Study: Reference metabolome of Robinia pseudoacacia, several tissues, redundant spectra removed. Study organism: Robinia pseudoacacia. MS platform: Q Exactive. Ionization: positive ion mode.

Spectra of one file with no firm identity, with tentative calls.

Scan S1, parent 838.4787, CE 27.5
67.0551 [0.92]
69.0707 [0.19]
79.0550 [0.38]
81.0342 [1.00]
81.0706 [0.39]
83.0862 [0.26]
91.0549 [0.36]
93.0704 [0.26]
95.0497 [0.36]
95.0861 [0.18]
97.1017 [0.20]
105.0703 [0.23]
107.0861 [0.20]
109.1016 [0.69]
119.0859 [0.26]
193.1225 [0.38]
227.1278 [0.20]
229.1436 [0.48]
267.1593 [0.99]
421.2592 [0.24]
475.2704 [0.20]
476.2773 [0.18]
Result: By mass alone: 119.0859 C9H11+, 109.1016 C8H13+, 107.0861 C8H11+, 105.0703 C8H9+, 97.1017 C7H13+, 95.0861 C7H11+, 95.0497 C6H7O+, 93.0704 C7H9+, 91.0549 C7H7+, 83.0862 C6H11+, 81.0342 C5H5O+. No confident formula. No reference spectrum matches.

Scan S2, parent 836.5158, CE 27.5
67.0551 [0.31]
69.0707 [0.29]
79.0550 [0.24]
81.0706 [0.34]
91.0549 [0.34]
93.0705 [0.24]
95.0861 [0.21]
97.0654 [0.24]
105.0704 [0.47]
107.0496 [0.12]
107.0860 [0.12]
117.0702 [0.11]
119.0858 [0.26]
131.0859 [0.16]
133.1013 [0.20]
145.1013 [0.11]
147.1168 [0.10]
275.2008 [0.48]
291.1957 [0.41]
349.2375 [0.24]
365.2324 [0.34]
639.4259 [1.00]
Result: Likely formula C45H70O13 ([M+NH4]+, ion C45H74NO13+).
Peaks:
- 639.4259 = C39H59O7+
- 365.2324 = C21H33O5+
- 349.2375 = C21H33O4+
- 291.1957 = C18H27O3+
- 275.2008 = C18H27O2+
- 147.1168 = C11H15+
- 145.1013 = C11H13+
- 133.1013 = C10H13+
- 131.0859 = C10H11+
- 119.0858 = C9H11+
- 117.0702 = C9H9+
- 107.0860 = C8H11+
- 107.0496 = C7H7O+
- 105.0704 = C8H9+
- 97.0654 = C6H9O+
- 95.0861 = C7H11+
- 93.0705 = C7H9+
- 91.0549 = C7H7+
- 81.0706 = C6H9+
- 79.0550 = C6H7+
- 69.0707 = C5H9+
- 67.0551 = C5H7+

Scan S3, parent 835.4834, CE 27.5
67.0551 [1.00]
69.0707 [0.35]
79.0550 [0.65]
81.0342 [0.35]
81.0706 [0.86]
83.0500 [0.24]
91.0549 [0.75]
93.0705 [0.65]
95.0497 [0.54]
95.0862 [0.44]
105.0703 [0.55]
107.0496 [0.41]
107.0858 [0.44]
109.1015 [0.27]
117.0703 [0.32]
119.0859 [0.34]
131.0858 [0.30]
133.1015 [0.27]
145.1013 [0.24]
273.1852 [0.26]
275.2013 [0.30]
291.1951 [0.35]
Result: By mass alone: 145.1013 C11H13+, 133.1015 C10H13+, 131.0858 C10H11+, 119.0859 C9H11+, 117.0703 C9H9+, 109.1015 C8H13+, 107.0858 C8H11+, 107.0496 C7H7O+, 105.0703 C8H9+, 95.0862 C7H11+, 95.0497 C6H7O+, 93.0705 C7H9+, 91.0549 C7H7+, 81.0706 C6H9+, 81.0342 C5H5O+. No confident formula. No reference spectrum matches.

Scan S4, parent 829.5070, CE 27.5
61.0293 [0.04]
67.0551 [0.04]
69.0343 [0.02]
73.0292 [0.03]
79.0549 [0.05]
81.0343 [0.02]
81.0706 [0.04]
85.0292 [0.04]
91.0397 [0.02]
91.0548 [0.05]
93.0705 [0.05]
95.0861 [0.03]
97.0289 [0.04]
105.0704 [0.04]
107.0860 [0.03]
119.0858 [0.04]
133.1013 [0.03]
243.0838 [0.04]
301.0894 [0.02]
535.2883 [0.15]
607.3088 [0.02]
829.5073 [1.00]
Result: By mass alone: 133.1013 C10H13+, 119.0858 C9H11+, 107.0860 C8H11+, 105.0704 C8H9+, 97.0289 C5H5O2+, 95.0861 C7H11+, 93.0705 C7H9+, 91.0548 C7H7+, 91.0397 C3H7O3+, 79.0549 C6H7+. No confident formula. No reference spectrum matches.

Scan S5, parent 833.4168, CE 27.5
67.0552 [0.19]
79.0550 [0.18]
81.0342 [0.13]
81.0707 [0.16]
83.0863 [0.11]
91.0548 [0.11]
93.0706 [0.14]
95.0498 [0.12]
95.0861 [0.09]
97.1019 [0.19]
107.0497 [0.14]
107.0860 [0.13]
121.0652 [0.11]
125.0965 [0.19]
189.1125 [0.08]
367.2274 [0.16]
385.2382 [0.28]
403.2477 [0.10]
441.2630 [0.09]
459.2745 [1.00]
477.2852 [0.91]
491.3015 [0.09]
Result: Likely formula C40H64O18 ([M+H]+, ion C40H65O18+).
Peaks:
- 491.3015 = C28H43O7+
- 477.2852 = C27H41O7+
- 459.2745 = C27H39O6+
- 441.2630 = C27H37O5+
- 403.2477 = C24H35O5+
- 385.2382 = C24H33O4+
- 367.2274 = C24H31O3+
- 189.1125 = C9H17O4+
- 125.0965 = C8H13O+
- 121.0652 = C8H9O+
- 107.0860 = C8H11+
- 107.0497 = C7H7O+
- 97.1019 = C7H13+
- 95.0861 = C7H11+
- 95.0498 = C6H7O+
- 93.0706 = C7H9+
- 91.0548 = C7H7+
- 83.0863 = C6H11+
- 81.0707 = C6H9+
- 81.0342 = C5H5O+
- 79.0550 = C6H7+
- 67.0552 = C5H7+

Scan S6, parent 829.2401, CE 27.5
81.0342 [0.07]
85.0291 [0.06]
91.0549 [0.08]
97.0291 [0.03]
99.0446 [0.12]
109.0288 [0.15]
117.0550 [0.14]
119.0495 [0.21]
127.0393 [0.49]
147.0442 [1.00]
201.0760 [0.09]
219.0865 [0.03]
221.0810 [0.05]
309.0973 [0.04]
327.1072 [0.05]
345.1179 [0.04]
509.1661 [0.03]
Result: Likely formula C36H44O22 ([M+H]+, ion C36H45O22+).
Peaks:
- 345.1179 = C15H21O9+
- 327.1072 = C15H19O8+
- 221.0810 = C12H13O4+
- 201.0760 = C9H13O5+
- 147.0442 = C9H7O2+
- 127.0393 = C6H7O3+
- 119.0495 = C8H7O+
- 117.0550 = C5H9O3+
- 109.0288 = C6H5O2+
- 99.0446 = C5H7O2+
- 91.0549 = C7H7+
- 85.0291 = C4H5O2+
- 81.0342 = C5H5O+

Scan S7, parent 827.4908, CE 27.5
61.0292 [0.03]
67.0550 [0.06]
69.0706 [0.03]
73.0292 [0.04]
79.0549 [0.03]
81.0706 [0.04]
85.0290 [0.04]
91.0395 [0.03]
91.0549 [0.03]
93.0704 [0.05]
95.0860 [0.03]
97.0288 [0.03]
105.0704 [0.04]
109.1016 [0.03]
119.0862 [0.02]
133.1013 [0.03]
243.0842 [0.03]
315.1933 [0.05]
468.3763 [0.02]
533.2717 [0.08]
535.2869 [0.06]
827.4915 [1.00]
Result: By mass alone: 133.1013 C10H13+, 119.0862 C9H11+, 109.1016 C8H13+, 105.0704 C8H9+, 97.0288 C5H5O2+, 95.0860 C7H11+, 93.0704 C7H9+, 91.0549 C7H7+, 91.0395 C3H7O3+, 85.0290 C4H5O2+, 81.0706 C6H9+, 79.0549 C6H7+, 69.0706 C5H9+. No confident formula. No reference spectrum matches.

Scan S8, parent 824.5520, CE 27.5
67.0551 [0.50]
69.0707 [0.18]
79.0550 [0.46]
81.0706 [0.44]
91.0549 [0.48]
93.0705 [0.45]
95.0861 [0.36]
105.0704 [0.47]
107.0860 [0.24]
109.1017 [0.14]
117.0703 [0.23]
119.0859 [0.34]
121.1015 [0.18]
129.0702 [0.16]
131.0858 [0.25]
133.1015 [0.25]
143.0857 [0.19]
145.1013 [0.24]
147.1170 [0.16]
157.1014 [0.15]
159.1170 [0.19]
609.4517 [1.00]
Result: Ion formula probably C45H78NO12+.
Peaks:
- 159.1170 = C12H15+
- 157.1014 = C12H13+
- 147.1170 = C11H15+
- 145.1013 = C11H13+
- 143.0857 = C11H11+
- 133.1015 = C10H13+
- 131.0858 = C10H11+
- 129.0702 = C10H9+
- 121.1015 = C9H13+
- 119.0859 = C9H11+
- 117.0703 = C9H9+
- 109.1017 = C8H13+
- 107.0860 = C8H11+
- 105.0704 = C8H9+
- 95.0861 = C7H11+
- 93.0705 = C7H9+
- 91.0549 = C7H7+
- 81.0706 = C6H9+
- 79.0550 = C6H7+
- 69.0707 = C5H9+
- 67.0551 = C5H7+

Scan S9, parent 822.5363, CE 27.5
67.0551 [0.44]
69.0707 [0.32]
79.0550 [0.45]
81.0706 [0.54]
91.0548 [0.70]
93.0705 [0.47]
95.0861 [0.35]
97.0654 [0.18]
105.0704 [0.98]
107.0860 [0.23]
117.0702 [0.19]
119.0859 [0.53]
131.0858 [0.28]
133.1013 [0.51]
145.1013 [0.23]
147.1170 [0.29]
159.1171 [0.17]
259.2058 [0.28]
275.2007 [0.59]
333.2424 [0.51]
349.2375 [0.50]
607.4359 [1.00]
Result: By mass alone: 159.1171 C12H15+, 147.1170 C11H15+, 145.1013 C11H13+, 133.1013 C10H13+, 131.0858 C10H11+, 119.0859 C9H11+, 117.0702 C9H9+, 107.0860 C8H11+, 105.0704 C8H9+, 97.0654 C6H9O+, 95.0861 C7H11+, 93.0705 C7H9+, 91.0548 C7H7+, 81.0706 C6H9+, 79.0550 C6H7+. No confident formula. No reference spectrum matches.

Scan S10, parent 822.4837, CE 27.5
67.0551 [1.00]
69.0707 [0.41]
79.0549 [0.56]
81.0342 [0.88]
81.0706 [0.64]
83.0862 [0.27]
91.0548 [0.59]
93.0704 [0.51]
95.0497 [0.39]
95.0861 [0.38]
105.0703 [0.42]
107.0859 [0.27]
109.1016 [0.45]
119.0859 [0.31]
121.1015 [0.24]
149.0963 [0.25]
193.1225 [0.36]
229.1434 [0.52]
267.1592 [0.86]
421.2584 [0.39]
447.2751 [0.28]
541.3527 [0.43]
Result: By mass alone: 149.0963 C10H13O+, 121.1015 C9H13+, 119.0859 C9H11+, 109.1016 C8H13+, 107.0859 C8H11+, 105.0703 C8H9+, 95.0861 C7H11+, 95.0497 C6H7O+, 93.0704 C7H9+, 91.0548 C7H7+, 83.0862 C6H11+, 81.0706 C6H9+, 81.0342 C5H5O+, 79.0549 C6H7+. No confident formula. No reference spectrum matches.

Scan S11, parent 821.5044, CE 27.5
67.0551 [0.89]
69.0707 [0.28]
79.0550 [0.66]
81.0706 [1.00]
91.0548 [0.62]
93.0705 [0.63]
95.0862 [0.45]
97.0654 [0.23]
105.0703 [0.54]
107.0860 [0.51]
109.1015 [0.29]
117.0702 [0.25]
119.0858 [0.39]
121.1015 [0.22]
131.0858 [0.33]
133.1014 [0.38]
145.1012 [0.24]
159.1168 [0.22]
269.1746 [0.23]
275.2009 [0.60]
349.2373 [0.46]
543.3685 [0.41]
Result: By mass alone: 159.1168 C12H15+, 145.1012 C11H13+, 133.1014 C10H13+, 131.0858 C10H11+, 121.1015 C9H13+, 119.0858 C9H11+, 117.0702 C9H9+, 109.1015 C8H13+, 107.0860 C8H11+, 105.0703 C8H9+, 97.0654 C6H9O+, 95.0862 C7H11+, 93.0705 C7H9+, 91.0548 C7H7+, 81.0706 C6H9+. No confident formula. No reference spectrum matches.

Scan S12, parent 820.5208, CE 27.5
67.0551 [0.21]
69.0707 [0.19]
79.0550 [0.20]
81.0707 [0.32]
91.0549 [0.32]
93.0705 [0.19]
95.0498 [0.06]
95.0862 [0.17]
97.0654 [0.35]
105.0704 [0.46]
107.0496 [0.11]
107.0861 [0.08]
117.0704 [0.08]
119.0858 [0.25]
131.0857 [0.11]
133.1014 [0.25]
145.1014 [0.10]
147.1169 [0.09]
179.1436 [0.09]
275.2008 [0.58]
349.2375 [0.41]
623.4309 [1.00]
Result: Likely formula C45H70O12 ([M+NH4]+, ion C45H74NO12+).
Structure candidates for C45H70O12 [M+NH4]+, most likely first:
- arabidopside B, CCC=CCC1C(=O)C=CC1CCCCCCCC(=O)OCC(COC1OC(CO)C(O)C(O)C1O)OC(=O)CCCCCCCC1C=CC(=O)C1CC=CCC: 49%
- something else: 51%
Peaks:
- 623.4309 = C39H59O6+
- 349.2375 = C21H33O4+
- 275.2008 = C18H27O2+
- 179.1436 = C12H19O+
- 147.1169 = C11H15+
- 145.1014 = C11H13+
- 133.1014 = C10H13+
- 131.0857 = C10H11+
- 119.0858 = C9H11+
- 117.0704 = C9H9+
- 107.0861 = C8H11+
- 107.0496 = C7H7O+
- 105.0704 = C8H9+
- 97.0654 = C6H9O+
- 95.0862 = C7H11+
- 95.0498 = C6H7O+
- 93.0705 = C7H9+
- 91.0549 = C7H7+
- 81.0707 = C6H9+
- 79.0550 = C6H7+
- 69.0707 = C5H9+
- 67.0551 = C5H7+

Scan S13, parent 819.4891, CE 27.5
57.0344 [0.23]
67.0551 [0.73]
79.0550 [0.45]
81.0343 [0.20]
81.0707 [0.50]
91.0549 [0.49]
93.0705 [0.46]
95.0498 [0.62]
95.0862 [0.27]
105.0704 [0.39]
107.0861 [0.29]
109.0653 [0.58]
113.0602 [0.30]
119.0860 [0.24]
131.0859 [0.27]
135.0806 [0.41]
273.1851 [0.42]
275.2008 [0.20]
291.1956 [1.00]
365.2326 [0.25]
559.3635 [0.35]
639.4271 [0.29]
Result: Losses from the precursor: C6H12O6 to 639.4271. By mass alone: 135.0806 C9H11O+, 131.0859 C10H11+, 119.0860 C9H11+, 113.0602 C6H9O2+, 109.0653 C7H9O+, 107.0861 C8H11+, 105.0704 C8H9+, 95.0862 C7H11+, 95.0498 C6H7O+, 93.0705 C7H9+, 91.0549 C7H7+. No confident formula. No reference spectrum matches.

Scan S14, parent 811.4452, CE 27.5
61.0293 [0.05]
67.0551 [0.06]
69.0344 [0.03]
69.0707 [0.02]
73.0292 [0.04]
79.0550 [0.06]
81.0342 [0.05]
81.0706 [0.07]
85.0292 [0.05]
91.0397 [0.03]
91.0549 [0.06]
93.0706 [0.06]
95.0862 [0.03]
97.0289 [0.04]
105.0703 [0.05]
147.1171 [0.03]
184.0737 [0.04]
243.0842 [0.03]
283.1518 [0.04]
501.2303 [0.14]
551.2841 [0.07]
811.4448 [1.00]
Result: Ion formula probably C40H68NaO15+.
Peaks:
- 811.4448 = precursor
- 501.2303 = C22H38NaO11+
- 283.1518 = C13H24NaO5+
- 243.0842 = C9H16NaO6+
- 184.0737 = C9H12O4+•
- 147.1171 = C11H15+
- 105.0703 = C8H9+
- 97.0289 = C5H5O2+
- 95.0862 = C7H11+
- 93.0706 = C7H9+
- 91.0549 = C7H7+
- 91.0397 = C3H7O3+
- 85.0292 = C4H5O2+
- 81.0706 = C6H9+
- 81.0342 = C5H5O+
- 79.0550 = C6H7+
- 73.0292 = C3H5O2+
- 69.0707 = C5H9+
- 69.0344 = C4H5O+
- 67.0551 = C5H7+
- 61.0293 = C2H5O2+

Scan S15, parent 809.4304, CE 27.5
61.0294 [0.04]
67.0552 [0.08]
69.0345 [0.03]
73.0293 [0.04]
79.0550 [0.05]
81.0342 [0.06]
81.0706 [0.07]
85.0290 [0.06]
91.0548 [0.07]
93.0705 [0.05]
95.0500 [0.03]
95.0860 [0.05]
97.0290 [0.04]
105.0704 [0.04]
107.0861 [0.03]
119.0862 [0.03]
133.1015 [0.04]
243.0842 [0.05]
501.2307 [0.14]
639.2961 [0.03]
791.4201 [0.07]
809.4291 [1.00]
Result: Losses from the precursor: H2O to 791.4201. By mass alone: 133.1015 C10H13+, 119.0862 C9H11+, 107.0861 C8H11+, 105.0704 C8H9+, 97.0290 C5H5O2+, 95.0860 C7H11+, 93.0705 C7H9+, 91.0548 C7H7+, 85.0290 C4H5O2+, 81.0342 C5H5O+. No confident formula. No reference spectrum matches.
